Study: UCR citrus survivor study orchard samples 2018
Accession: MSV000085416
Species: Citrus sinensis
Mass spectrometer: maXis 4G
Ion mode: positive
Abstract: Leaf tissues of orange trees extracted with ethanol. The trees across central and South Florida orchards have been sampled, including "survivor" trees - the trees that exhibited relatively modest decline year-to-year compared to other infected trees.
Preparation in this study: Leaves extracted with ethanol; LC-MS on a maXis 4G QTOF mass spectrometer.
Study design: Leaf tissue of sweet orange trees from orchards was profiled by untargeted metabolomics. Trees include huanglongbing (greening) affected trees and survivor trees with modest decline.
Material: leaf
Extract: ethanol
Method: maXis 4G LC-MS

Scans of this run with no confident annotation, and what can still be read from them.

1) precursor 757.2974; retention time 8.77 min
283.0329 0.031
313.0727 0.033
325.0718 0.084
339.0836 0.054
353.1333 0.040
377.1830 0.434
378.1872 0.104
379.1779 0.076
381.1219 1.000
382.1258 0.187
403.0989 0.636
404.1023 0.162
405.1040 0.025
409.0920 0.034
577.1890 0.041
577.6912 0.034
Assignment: Tentative composition C34H45N8O10S+.

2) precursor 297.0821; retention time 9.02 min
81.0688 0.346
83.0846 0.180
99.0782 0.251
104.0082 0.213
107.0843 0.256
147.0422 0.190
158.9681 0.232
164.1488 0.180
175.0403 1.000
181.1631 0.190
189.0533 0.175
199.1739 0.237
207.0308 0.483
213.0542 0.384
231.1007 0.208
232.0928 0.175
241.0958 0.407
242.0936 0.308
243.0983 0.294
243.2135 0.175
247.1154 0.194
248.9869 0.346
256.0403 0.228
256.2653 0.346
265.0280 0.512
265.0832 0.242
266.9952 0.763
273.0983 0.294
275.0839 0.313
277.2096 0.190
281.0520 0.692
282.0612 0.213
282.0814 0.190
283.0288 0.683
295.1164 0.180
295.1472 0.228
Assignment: By mass alone: 83.0846 C6H11+. No confident formula. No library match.

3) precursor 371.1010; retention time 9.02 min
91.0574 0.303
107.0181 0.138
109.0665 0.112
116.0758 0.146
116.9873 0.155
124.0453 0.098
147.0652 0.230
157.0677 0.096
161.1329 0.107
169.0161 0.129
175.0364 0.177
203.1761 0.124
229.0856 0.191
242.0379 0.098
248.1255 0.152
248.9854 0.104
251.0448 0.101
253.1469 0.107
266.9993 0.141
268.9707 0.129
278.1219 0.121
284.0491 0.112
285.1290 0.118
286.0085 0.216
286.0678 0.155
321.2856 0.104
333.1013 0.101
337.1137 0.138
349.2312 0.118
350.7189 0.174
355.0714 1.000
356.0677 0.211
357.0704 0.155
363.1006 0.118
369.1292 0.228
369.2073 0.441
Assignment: Neutral losses: H2S to 337.1137. By mass alone: 161.1329 C12H17+. No confident formula. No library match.
